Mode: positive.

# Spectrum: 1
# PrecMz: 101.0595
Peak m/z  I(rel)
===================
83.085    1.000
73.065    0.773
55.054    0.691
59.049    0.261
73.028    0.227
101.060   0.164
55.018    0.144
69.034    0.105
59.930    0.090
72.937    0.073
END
Likely formula C5H8O2 ([M+H]+, ion C5H9O2+). Observed at 4.3 min.
Fragment ions: 101.060 C5H9O2+ precursor | 73.065 C4H9O+ loss of CO | 73.028 C3H5O2+ loss of C2H4 | 69.034 C4H5O+ loss of CH4O | 59.049 C3H7O+ loss of C2H2O | 55.054 C4H7+ loss of CH2O2 | 55.018 C3H3O+ loss of C2H6O
Candidates for C5H8O2 [M+H]+, with the chance of each: Methyl methacrylate, C=C(C)C(=O)OC, p=0.26 | Tiglic acid, CC=C(C)C(=O)O, p=0.05 | something else, p=0.69

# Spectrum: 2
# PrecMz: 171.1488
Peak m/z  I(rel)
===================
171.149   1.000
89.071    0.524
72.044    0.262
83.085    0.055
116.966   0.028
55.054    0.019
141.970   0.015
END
Likely formula C9H18N2O ([M+H]+, ion C9H19N2O+). Observed at 4.3 min.
Fragment ions: 171.149 C9H19N2O+ precursor | 89.071 C3H9N2O+ loss of C6H10 | 83.085 C6H11+ loss of C3H8N2O | 72.044 C3H6NO+ loss of C6H13N
Candidates for C9H18N2O [M+H]+, with the chance of each: 3-Cyclohexyl-1,1-dimethylurea, CN(C)C(=O)NC1CCCCC1, p=0.28 | something else, p=0.72

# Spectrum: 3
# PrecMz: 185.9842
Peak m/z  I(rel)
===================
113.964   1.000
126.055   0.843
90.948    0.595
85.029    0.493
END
Reads as iron adduct ion (FeC5H8NO3+). A better scan would help confirm this. Observed at 4.3 min.

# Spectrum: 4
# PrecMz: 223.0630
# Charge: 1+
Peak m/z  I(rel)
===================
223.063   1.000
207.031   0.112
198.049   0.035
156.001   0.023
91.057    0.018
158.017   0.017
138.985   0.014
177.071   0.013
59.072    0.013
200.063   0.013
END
Reads as siloxane background ion. Observed at 4.4 min.

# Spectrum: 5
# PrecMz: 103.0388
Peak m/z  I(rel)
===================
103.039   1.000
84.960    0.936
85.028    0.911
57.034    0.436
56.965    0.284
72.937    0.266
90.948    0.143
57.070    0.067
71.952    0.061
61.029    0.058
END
Likely formula C4H6O3 ([M+H]+, ion C4H7O3+). Observed at 4.4 min.

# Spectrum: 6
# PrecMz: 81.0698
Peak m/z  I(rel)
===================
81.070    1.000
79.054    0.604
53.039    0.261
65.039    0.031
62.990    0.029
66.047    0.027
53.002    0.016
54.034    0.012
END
Ion formula C6H9+; adduct and structure open. Observed at 4.4 min.

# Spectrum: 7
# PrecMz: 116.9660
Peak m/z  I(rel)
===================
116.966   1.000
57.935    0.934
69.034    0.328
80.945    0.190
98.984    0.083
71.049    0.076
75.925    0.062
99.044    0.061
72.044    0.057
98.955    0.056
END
Reads as inorganic or metal-containing ion. Observed at 4.4 min.

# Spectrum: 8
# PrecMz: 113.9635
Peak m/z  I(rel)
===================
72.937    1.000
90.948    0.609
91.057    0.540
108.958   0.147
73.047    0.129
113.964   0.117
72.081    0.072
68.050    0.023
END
Reads as iron adduct ion (FeC2H4NO+). Observed at 4.4 min.

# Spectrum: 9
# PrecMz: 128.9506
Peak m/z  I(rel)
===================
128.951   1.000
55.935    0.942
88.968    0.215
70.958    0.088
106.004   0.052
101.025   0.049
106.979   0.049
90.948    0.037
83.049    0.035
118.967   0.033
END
Reads as inorganic or metal-containing ion. Observed at 4.4 min.

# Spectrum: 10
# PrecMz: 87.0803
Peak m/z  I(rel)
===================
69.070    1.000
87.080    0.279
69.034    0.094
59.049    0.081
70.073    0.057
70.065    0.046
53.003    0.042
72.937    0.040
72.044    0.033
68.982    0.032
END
Likely formula C5H10O ([M+H]+, ion C5H11O+). A better scan would help confirm this. Observed at 4.4 min.
Fragment ions: 87.080 C5H11O+ precursor | 69.070 C5H9+ loss of H2O | 59.049 C3H7O+ loss of C2H4
Candidates for C5H10O [M+H]+, with the chance of each: Cyclopentanol, OC1CCCC1, p=0.16 | Isoprenol, C=C(C)CCO, p=0.09 | 2-methyl-3-buten-2-ol, C=CC(C)(C)O, p=0.05 | Pentanal, CCCCC=O, p=0.04 | 4-penten-2-ol, C=CCC(C)O, p=0.03 | something else, p=0.63

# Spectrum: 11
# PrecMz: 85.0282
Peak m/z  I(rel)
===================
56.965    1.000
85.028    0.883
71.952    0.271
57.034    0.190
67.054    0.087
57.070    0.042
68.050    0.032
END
Likely formula C4H4O2 ([M+H]+, ion C4H5O2+). Observed at 4.4 min.

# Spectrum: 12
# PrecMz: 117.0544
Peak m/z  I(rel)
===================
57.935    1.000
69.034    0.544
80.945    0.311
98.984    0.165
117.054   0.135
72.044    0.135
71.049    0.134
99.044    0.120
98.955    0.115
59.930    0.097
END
Likely formula C5H8O3 ([M+H]+, ion C5H9O3+). Observed at 4.4 min.

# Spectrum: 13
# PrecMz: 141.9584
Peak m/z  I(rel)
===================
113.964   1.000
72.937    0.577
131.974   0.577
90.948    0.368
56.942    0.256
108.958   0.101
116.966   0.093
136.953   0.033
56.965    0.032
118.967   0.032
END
Reads as inorganic or metal-containing ion. Observed at 4.4 min.

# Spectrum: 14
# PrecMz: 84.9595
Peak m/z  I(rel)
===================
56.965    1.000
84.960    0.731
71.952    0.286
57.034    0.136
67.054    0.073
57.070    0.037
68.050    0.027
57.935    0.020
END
Neutral losses: CO to 56.965. Observed at 4.4 min.

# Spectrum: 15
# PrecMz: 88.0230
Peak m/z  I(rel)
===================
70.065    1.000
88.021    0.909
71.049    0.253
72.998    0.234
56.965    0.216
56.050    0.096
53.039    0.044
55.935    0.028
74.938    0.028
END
Small ions: 56.050 C3H6N+. Observed at 4.4 min.

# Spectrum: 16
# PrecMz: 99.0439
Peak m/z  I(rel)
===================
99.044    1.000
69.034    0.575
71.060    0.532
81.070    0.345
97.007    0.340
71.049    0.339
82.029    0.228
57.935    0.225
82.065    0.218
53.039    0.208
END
Ion formula C5H7O2+; adduct and structure open. Observed at 4.4 min.

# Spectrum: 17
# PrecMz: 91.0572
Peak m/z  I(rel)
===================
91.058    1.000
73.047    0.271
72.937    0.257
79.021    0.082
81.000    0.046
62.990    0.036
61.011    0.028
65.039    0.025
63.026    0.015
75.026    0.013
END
Neutral losses: H2O to 73.047. Observed at 4.4 min.

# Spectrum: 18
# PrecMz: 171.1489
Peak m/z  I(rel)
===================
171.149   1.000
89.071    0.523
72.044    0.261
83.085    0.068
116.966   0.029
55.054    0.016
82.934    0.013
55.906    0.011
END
Likely formula C9H18N2O ([M+H]+, ion C9H19N2O+). Observed at 4.4 min.
Fragment ions: 171.149 C9H19N2O+ precursor | 89.071 C3H9N2O+ loss of C6H10 | 83.085 C6H11+ loss of C3H8N2O | 72.044 C3H6NO+ loss of C6H13N
Candidates for C9H18N2O [M+H]+, with the chance of each: 3-Cyclohexyl-1,1-dimethylurea, CN(C)C(=O)NC1CCCCC1, p=0.28 | something else, p=0.72

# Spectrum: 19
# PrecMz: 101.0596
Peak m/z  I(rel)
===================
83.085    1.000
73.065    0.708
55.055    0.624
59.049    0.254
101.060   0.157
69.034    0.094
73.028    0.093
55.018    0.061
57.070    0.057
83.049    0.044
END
Likely formula C5H8O2 ([M+H]+, ion C5H9O2+). Observed at 4.4 min.
Fragment ions: 101.060 C5H9O2+ precursor | 83.049 C5H7O+ loss of H2O | 73.065 C4H9O+ loss of CO | 73.028 C3H5O2+ loss of C2H4 | 69.034 C4H5O+ loss of CH4O | 59.049 C3H7O+ loss of C2H2O | 57.070 C4H9+ loss of CO2 | 55.055 C4H7+ loss of CH2O2 | 55.018 C3H3O+ loss of C2H6O
Candidates for C5H8O2 [M+H]+, with the chance of each: Methyl methacrylate, C=C(C)C(=O)OC, p=0.26 | Tiglic acid, CC=C(C)C(=O)O, p=0.05 | something else, p=0.69

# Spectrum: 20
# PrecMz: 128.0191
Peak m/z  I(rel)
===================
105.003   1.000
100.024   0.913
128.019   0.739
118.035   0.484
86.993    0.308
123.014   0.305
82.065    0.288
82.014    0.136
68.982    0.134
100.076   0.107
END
Reads as magnesium adduct ion (MgC3H6NO3+). Observed at 4.4 min.

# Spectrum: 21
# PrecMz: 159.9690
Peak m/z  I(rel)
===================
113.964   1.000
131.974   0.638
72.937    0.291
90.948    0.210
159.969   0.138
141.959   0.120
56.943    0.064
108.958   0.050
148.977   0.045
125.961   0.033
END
Reads as inorganic or metal-containing ion. Observed at 4.5 min.

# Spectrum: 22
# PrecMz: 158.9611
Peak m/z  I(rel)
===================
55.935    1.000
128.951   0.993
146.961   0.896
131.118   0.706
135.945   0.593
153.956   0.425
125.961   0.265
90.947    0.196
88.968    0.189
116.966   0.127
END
Reads as inorganic or metal-containing ion. Observed at 4.5 min.

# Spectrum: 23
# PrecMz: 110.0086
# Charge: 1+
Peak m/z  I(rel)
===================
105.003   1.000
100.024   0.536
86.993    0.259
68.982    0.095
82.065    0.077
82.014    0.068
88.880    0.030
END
Reads as magnesium adduct ion (MgC3H4NO2+). Observed at 4.5 min.

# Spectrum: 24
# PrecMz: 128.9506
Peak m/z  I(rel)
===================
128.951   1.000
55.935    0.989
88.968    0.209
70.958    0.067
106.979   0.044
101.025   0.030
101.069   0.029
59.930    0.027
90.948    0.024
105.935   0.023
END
Reads as inorganic or metal-containing ion. Observed at 4.5 min.

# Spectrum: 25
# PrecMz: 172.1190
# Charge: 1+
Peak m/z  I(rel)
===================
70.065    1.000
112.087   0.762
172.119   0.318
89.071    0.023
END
Likely formula C6H13N5O ([M+H]+, ion C6H14N5O+). Observed at 4.5 min.
Fragment ions: 172.119 C6H14N5O+ precursor | 112.087 C5H10N3+ loss of CH4N2O | 70.065 C4H8N+

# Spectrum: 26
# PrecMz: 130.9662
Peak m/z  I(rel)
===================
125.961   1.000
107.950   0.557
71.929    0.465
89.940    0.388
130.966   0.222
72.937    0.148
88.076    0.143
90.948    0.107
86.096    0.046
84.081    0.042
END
Reads as inorganic or metal-containing ion. Observed at 4.5 min.

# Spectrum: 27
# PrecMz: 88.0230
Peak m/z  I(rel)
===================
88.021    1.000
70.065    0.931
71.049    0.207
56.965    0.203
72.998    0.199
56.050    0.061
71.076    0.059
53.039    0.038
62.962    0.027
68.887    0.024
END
Small ions: 56.050 C3H6N+. Observed at 4.5 min.

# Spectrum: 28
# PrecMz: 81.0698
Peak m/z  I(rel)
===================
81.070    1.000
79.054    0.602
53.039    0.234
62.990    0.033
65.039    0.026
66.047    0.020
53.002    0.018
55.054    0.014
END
Ion formula C6H9+; adduct and structure open. Observed at 4.5 min.

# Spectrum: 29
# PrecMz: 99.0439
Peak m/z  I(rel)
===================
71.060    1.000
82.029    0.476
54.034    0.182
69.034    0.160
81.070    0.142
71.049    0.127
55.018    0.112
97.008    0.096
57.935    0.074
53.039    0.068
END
Ion formula C5H7O2+; adduct and structure open. A better scan would help confirm this. Observed at 4.6 min.

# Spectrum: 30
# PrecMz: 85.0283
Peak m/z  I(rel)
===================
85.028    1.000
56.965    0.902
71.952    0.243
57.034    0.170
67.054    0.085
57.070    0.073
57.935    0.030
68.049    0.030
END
Likely formula C4H4O2 ([M+H]+, ion C4H5O2+). Observed at 4.6 min.

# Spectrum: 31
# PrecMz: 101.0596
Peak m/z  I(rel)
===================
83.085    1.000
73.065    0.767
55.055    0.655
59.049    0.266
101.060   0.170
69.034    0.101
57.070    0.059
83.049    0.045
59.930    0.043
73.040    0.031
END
Likely formula C5H8O2 ([M+H]+, ion C5H9O2+). Observed at 4.6 min.
Fragment ions: 101.060 C5H9O2+ precursor | 83.049 C5H7O+ loss of H2O | 73.065 C4H9O+ loss of CO | 69.034 C4H5O+ loss of CH4O | 59.049 C3H7O+ loss of C2H2O | 57.070 C4H9+ loss of CO2 | 55.055 C4H7+ loss of CH2O2
Candidates for C5H8O2 [M+H]+, with the chance of each: Methyl methacrylate, C=C(C)C(=O)OC, p=0.13 | Tiglic acid, CC=C(C)C(=O)O, p=0.05 | something else, p=0.82

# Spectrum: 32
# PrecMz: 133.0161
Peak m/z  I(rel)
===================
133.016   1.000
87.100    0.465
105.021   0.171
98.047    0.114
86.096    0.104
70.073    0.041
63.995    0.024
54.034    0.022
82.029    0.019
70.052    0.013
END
Neutral losses: CO to 105.021. Observed at 4.6 min.

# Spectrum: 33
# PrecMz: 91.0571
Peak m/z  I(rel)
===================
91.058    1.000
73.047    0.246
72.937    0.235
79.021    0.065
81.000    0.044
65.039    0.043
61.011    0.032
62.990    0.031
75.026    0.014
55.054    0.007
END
Neutral losses: H2O to 73.047. Observed at 4.6 min.

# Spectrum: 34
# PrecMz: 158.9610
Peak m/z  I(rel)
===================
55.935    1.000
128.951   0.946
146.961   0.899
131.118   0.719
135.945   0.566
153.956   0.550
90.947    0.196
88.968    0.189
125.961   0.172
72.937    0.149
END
Reads as inorganic or metal-containing ion. Observed at 4.6 min.

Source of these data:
Sample origin: Homo sapiens
Preparation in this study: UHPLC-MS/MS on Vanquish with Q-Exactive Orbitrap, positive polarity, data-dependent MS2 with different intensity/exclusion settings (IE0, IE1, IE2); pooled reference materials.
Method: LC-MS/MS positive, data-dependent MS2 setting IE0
Material: serum
Data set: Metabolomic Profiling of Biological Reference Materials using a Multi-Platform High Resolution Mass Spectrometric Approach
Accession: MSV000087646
